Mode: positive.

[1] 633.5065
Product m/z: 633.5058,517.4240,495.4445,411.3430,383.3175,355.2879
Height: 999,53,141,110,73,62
label: precursor,C31H58NaO4+,-,-,-,C21H39O4+
Ion formula probably C37H70NaO6+. Retention 605 s.

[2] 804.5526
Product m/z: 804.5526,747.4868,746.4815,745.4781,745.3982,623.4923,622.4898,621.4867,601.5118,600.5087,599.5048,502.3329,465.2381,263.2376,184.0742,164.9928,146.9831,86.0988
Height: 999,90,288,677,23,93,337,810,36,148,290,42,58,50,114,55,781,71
label: precursor,-,-,C41H71NaO8P+ (loss of C3H9N),-,-,-,-,-,-,-,-,-,-,-,C2H7NaO5P+,C2H5NaO4P+,-
Tentatively the lipid PC 36:4 (C44H80NO8P, [M+Na]+). Retention 579 s.

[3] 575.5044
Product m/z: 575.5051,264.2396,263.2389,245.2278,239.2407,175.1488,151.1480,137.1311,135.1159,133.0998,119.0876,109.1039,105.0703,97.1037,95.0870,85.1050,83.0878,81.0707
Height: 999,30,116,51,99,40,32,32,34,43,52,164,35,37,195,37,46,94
Ion formula probably C37H67O4+. This spectrum alone may not be enough to confirm it. Retention 564 s.

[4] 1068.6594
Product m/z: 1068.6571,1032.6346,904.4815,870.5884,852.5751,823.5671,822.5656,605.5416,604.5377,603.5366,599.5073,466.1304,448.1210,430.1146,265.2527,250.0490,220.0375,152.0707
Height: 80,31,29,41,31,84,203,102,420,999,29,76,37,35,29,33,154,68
label: precursor,-,-,-,-,-,C42H80NO14+,-,-,C39H71O4+,-,-,-,-,-,-,C7H11NO5P+,C8H10NO2+
Likely formula C53H98NO18P ([M+H]+, ion C53H99NO18P+). Retention 597 s.
Candidates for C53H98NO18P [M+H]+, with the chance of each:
CCCCCCCCC=CCCCCCCCC(=O)OCC(COP(=O)(O)OCCNCC1(O)OCC(O)C(OC2OC(CO)C(O)C(O)C2O)C1O)OC(=O)CCCCCCCC=CCCCCCCCC (in silico), p=0.13
something else, p=0.87

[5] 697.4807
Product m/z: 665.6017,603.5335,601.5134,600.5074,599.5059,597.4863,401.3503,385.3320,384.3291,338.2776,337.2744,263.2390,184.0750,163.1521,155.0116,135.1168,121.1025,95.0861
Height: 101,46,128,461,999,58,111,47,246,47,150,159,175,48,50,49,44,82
Precursor loses H3PO4 to 599.5059. Fragments with one fitting formula: 95.0861 C7H11+. Retention 576 s.

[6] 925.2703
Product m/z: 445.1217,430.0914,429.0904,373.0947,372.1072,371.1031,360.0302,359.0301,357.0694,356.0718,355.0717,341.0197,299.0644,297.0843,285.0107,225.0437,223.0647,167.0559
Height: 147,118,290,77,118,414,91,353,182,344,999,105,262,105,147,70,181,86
Reads as siloxane background ion. Retention 685 s.

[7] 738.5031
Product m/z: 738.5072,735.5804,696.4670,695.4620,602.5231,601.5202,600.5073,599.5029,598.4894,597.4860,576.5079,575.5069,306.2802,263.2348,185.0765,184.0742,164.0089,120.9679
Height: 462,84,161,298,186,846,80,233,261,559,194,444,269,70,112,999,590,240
label: precursor,-,-,C37H69NaO8P+ (loss of C2H5N),-,C37H70NaO4+,-,C37H68NaO4+,-,C37H66NaO4+,-,-,-,C16H32NaO+,-,-,C2H8NNaO4P+,-
Ion formula probably C39H74NNaO8P+. Likely class: Glycerophospholipids. Retention 575 s.

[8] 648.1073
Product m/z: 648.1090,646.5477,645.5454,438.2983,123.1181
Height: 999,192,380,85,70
Reads as inorganic or metal-containing ion. Retention 680 s.

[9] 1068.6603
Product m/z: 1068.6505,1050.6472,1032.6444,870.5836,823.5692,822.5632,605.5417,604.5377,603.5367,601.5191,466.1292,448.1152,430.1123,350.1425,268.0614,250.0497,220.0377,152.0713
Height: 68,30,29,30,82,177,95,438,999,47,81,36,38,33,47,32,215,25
label: -,-,-,-,-,C42H80NO14+,-,-,C39H71O4+,C39H69O4+,-,-,-,-,C15H10NO4+,-,C7H11NO5P+,-
Likely formula C53H98NO18P ([M+H]+, ion C53H99NO18P+). Retention 566 s.
Candidates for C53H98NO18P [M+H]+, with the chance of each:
CCCCCCCCC=CCCCCCCCC(=O)OCC(COP(=O)(O)OCCNCC1(O)OCC(O)C(OC2OC(CO)C(O)C(O)C2O)C1O)OC(=O)CCCCCCCC=CCCCCCCCC (in silico), p=0.13
something else, p=0.87

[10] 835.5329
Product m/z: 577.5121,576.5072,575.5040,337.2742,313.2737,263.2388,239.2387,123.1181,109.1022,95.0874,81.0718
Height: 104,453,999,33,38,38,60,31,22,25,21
label: -,-,C37H67O4+,-,-,-,C16H31O+,-,-,-,-
Tentatively the lipid PI 34:2 (C43H79O13P, [M+H]+). Retention 595 s.

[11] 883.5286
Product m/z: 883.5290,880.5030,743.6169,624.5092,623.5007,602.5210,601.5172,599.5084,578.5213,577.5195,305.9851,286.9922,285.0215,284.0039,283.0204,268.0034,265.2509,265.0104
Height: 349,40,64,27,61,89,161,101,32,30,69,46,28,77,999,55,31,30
label: -,-,-,-,-,-,-,-,-,-,-,-,-,-,C6H13NaO9P+,-,-,-
Likely formula C45H81O13P ([M+Na]+, ion C45H81NaO13P+). Likely class: Glycerophospholipids. Retention 609 s.

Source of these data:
Source given for the study: food metagenome
Acquired on: maXis
Preparation in this study: Standard ethanol extraction of food; C18 reversed-phase UHPLC; Bruker maXis Impact qTOF, positive polarity LC-MS/MS.
Run details: method: C18 UHPLC, positive mode, maXis Impact; material: spicy raw tuna with sesame oil; extract: ethanol
Title: GFOP - Food - plate25 complex mixed
Keywords: GFOP, Food, complex
Accession: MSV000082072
